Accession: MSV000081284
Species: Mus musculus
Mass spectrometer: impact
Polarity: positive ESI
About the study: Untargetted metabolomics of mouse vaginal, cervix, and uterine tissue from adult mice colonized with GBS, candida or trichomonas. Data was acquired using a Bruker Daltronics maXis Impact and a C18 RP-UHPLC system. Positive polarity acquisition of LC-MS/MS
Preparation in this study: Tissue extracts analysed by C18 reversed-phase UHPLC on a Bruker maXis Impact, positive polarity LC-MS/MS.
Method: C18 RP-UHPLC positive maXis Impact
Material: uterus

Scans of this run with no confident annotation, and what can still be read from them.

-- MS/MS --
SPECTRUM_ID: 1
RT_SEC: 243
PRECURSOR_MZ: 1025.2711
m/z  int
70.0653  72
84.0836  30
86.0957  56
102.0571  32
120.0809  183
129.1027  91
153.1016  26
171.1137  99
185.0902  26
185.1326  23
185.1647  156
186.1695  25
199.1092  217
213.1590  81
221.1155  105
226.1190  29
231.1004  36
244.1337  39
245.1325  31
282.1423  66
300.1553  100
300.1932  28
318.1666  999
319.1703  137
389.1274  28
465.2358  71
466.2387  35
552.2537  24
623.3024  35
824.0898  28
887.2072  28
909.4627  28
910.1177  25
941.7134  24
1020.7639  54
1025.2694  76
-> Small ions: 171.1137 C8H15N2O2+, 120.0809 C8H10N+, 70.0653 C4H8N+. Possible markers: 120.0809 (phenylalanine immonium). No formula scored well. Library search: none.

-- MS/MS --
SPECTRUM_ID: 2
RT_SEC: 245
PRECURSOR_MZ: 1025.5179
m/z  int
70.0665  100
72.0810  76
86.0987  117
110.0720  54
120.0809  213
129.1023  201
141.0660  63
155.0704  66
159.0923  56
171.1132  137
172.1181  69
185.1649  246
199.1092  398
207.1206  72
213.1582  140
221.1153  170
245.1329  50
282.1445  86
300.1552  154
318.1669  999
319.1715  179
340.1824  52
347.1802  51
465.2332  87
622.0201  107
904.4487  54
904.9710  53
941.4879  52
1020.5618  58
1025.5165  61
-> Small ions: 159.0923 C10H11N2+, 141.0660 C6H9N2O2+, 120.0809 C8H10N+, 72.0810 C4H10N+. Possible markers: 120.0809 (phenylalanine immonium). No formula scored well. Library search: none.

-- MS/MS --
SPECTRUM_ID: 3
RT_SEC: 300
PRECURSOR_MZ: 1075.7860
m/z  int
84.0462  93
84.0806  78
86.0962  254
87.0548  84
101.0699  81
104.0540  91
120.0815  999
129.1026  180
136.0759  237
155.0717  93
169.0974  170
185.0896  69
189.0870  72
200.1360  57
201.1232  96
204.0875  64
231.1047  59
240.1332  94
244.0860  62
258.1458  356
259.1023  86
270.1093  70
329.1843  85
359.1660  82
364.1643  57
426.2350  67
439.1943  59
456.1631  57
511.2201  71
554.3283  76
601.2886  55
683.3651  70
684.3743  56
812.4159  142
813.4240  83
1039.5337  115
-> Small ions: 155.0717 C8H11O3+, 120.0815 C8H10N+, 87.0548 C3H7N2O+, 86.0962 C5H12N+, 84.0806 C5H10N+. Possible markers: 120.0815 (phenylalanine immonium), 86.0962 (leucine or isoleucine immonium). No formula scored well. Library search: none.

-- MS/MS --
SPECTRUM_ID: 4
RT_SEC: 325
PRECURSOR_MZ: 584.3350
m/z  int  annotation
86.0956  70
104.1075  192  C5H14NO+
184.0736  999
185.0759  87
258.1115  66  C8H21NO6P+
399.2553  36
495.1897  49
523.2420  228
524.2443  55
525.2783  43
548.3135  35
558.0189  85
566.3257  230  C30H49NO7P+ (H2O lost)
567.3278  119
582.3126  38
-> Likely formula C30H50NO8P ([M+H]+, ion C30H51NO8P+). (p = 0.92)

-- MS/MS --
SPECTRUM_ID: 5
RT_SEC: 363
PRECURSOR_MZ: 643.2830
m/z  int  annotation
131.0859  70  C10H11+
176.9944  64
184.0729  45
203.0553  100  C8H11O6+
265.0079  189
283.0188  626  C6H13NaO9P+
283.2593  51
284.0249  64
286.9887  50
357.0536  84
361.2741  129
386.1852  67
401.2634  132
402.2735  57
463.2206  295
464.2229  110
481.2302  171
482.2394  49
602.0262  53
640.1864  55
641.2694  100
643.2865  999  precursor
-> A weak lead: LPI 20:4, C29H49O12P, [M+Na]+. (p = 0.55)

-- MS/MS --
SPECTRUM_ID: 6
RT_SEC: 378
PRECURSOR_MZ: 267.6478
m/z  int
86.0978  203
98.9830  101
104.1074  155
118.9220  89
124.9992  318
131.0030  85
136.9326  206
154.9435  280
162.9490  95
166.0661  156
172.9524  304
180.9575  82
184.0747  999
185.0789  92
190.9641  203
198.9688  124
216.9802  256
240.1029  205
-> Reads as inorganic or metal-containing ion. A better scan would help confirm this. (p = 0.78)

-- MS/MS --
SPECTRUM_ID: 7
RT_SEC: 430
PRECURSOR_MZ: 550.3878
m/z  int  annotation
86.0979  29
104.1076  202  C5H14NO+
105.1099  22
125.0006  38
146.9817  30
184.0743  999
185.0758  47
258.1114  28
341.3085  24
461.2636  54
479.2480  34
488.2840  89
504.2770  25
532.3747  51
550.3879  227  precursor
-> Lipid LPC 20:1 (C28H56NO7P, [M+H]+); chains and positions are not fixed. A better scan would help confirm this. (p = 0.91)

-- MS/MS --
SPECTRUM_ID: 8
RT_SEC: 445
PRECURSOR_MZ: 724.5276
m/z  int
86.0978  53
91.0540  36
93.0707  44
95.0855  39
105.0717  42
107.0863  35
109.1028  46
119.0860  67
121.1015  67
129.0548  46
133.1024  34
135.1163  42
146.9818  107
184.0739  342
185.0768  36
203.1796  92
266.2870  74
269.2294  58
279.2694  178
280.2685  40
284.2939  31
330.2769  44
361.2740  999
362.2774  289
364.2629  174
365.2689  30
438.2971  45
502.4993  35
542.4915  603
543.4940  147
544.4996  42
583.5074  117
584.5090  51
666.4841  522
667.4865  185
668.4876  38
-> The ion is C41H75NO7P+.

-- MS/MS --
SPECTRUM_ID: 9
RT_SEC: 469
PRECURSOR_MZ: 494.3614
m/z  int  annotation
155.0099  98
184.0762  117
216.9790  37
264.2638  60
307.1112  53
322.3480  999  C22H44N+
323.3524  308
340.3578  169  C22H46NO+
341.3567  48
362.2575  68
363.1715  65
371.2654  165
380.2810  41
419.2406  46
420.3272  69  C22H47NO4P+ (C3H6O2 lost)
441.2157  152
442.2203  56
476.3621  50
494.3611  151  precursor
-> Likely the lipid LPE O-20:1 (C25H52NO6P, [M+H]+). A better scan would help confirm this. (p = 0.72)

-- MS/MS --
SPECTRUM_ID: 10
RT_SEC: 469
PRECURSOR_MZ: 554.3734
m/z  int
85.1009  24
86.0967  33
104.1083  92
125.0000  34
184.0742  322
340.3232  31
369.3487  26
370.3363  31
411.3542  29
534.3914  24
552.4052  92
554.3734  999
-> Small ions: 104.1083 C5H14NO+, 86.0967 C5H12N+, 85.1009 C6H13+. Possible markers: 104.1083 (choline). No formula scored well. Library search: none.

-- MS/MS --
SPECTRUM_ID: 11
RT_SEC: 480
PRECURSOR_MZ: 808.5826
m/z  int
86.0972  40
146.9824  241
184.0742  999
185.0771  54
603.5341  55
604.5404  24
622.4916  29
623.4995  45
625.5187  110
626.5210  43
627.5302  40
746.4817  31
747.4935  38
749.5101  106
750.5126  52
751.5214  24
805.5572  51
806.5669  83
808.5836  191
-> A weak lead: PC 38:6, C46H80NO8P, [M+H]+. The selected precursor is its M+2 isotope peak. (p = 0.52)

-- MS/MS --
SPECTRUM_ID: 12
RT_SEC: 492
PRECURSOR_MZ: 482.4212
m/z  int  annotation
85.0291  571  C4H5O2+
86.0321  59
142.9399  180
144.1037  104
184.0699  62
423.3445  59
480.5488  73
482.4201  999  precursor
-> Ion formula probably C29H56NO4+. (p = 0.64)

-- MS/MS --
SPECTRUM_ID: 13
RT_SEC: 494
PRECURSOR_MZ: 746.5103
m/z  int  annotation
81.0705  35
95.0875  41
107.0858  34
120.9664  55
121.1010  43  C9H13+
133.1025  55  C10H13+
164.0094  157  C2H8NNaO4P+
175.1489  33
184.0741  999
185.0764  41
203.1810  66  C15H23+
279.2691  76  C19H35O+
292.2985  38
305.2804  31
330.2803  37
361.2743  551
362.2801  55
364.2596  36
385.2749  105
387.2904  137
388.2985  27
390.2760  87  C18H42NNaO4P+
463.2253  44  C23H37NaO6P+
583.5038  27
601.5231  35
602.5223  101
603.5278  81
605.4910  91  C39H66NaO3+
605.5478  114
606.5543  50
607.5028  27
609.5247  95  C39H70NaO3+
703.4666  146
704.4730  88
744.5804  28
746.5106  188  precursor
-> Ion formula probably C41H74NNaO7P+. (p = 0.59)

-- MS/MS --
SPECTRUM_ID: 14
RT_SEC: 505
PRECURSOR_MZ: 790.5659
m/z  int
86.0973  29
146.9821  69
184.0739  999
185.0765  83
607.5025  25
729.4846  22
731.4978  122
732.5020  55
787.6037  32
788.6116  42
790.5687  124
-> Likely formula C42H80NO10P ([M+H]+, ion C42H81NO10P+). A better scan would help confirm this. (p = 0.83)

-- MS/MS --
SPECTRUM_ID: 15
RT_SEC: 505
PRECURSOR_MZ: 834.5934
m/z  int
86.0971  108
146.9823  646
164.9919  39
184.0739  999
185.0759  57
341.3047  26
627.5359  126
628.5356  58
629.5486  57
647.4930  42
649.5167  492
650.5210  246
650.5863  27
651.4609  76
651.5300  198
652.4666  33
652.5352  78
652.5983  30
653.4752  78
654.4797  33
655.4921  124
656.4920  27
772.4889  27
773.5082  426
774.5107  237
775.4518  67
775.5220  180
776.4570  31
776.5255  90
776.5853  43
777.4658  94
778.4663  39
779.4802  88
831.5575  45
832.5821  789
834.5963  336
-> Neutral losses: C3H9N to 775.5220. Small ions: 86.0971 C5H12N+. No formula scored well. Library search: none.

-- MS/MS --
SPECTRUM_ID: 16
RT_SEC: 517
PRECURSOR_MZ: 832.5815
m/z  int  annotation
86.0964  49  C5H12N+
146.9819  286  C2H5NaO4P+
164.9928  25
184.0733  999
185.0773  48
341.3069  26
624.5079  34
627.5344  51
628.5347  22
645.4835  77
646.4873  126
647.4930  51
649.5154  218
650.5188  99
651.5263  72
653.4745  22
769.4791  46
770.4804  95
771.4832  43
773.5080  165
774.5086  93  C42H74NNaO8P+ (C4H10 lost)
775.5192  48
777.4661  25
828.5468  45
829.5528  134
830.5602  74
832.5814  360  precursor
-> Ion formula probably C46H84NNaO8P+. Likely class: Glycerophospholipids. (p = 0.61)
